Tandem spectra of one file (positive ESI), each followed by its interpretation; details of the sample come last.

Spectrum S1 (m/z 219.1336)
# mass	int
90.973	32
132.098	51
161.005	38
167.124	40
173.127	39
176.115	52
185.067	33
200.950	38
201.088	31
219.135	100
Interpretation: Ion formula probably C9H19N2O4+. Some main peaks are unassigned, so the spectrum may be mixed. Eluted at 0.8 min.

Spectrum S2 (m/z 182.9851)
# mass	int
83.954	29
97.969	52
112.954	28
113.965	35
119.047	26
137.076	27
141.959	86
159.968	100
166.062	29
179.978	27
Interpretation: Reads as inorganic or metal-containing ion. This scan alone may not settle the call. Estimated probability 0.78. Eluted at 0.8 min.

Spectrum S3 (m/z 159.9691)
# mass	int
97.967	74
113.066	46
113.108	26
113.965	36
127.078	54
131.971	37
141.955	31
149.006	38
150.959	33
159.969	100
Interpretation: Ion formula probably C4H2NO4S+. This scan alone may not settle the call. Eluted at 0.8 min.

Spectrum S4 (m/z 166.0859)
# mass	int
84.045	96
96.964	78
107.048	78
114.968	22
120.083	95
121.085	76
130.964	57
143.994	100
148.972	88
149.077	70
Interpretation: Small ions: 84.045 C4H6NO+. Possible markers: 84.045 (glutamate or glutamine fragment). Eluted at 0.8 min.

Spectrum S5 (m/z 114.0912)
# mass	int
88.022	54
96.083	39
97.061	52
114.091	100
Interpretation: The ion is C6H12NO+. Eluted at 0.9 min.

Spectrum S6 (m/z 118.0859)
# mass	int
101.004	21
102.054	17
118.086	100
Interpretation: The ion is C5H12NO2+. This scan alone may not settle the call. Eluted at 0.9 min.

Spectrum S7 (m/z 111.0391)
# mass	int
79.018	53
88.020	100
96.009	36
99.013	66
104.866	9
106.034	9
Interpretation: No confident match or formula. Eluted at 0.9 min.

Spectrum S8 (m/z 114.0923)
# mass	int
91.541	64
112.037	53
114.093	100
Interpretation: The ion is C6H12NO+. This scan alone may not settle the call. Eluted at 0.9 min.

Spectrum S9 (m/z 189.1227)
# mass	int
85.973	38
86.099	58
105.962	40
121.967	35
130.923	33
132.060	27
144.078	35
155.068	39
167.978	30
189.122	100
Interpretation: The ion is C8H17N2O3+. This scan alone may not settle the call. Some main peaks are unassigned, so the spectrum may be mixed. Eluted at 0.9 min.

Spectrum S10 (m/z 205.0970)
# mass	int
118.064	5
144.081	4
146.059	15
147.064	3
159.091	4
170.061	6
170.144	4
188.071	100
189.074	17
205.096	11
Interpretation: Likely Tryptophan, NC(Cc1c[nH]c2ccccc12)C(=O)O (C11H12N2O2, [M+H]+). This scan alone may not settle the call. Estimated probability 0.72. Eluted at 1.1 min.
Peaks: 118.064 C8H8N+ from *c1c[nH]c2ccccc12; 146.059 C9H8NO+; 170.061 C11H8NO+; 188.071 C11H10NO2+; 205.096 C11H13N2O2+ (precursor)
Ranked candidates for C11H12N2O2 [M+H]+: Tryptophan, NC(Cc1c[nH]c2ccccc12)C(=O)O, p=72%; other, p=28%

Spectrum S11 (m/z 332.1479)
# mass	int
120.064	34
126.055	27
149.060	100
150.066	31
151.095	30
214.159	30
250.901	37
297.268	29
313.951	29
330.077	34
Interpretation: Ion formula probably C18H22NO5+. This scan alone may not settle the call. Some main peaks are unassigned, so the spectrum may be mixed. Eluted at 1.2 min.

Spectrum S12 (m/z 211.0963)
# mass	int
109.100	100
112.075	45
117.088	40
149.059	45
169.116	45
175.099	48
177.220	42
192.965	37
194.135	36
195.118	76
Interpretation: The ion is C11H15O4+. This scan alone may not settle the call. Some main peaks are unassigned, so the spectrum may be mixed. Eluted at 1.2 min.

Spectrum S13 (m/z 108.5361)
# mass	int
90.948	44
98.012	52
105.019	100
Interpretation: Reads as inorganic or metal-containing ion. This scan alone may not settle the call. Estimated probability 0.77. Eluted at 1.2 min.

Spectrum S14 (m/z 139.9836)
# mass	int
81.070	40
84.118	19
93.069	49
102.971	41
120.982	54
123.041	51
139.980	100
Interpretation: Reads as inorganic or metal-containing ion. This scan alone may not settle the call. Estimated probability 0.72. Eluted at 1.2 min.

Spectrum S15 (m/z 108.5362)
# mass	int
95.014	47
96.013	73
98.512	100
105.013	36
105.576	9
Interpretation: Reads as inorganic or metal-containing ion. This scan alone may not settle the call. Estimated probability 0.73. Eluted at 1.3 min.

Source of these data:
Sample origin: Homo sapiens
MS platform: maXis
Time: week 5.5
Clinical group: healthy
Material: skin swab, Foot
Treatment: common beauty products applied
Method: C18 positive ESI, maXis Q-TOF
Study: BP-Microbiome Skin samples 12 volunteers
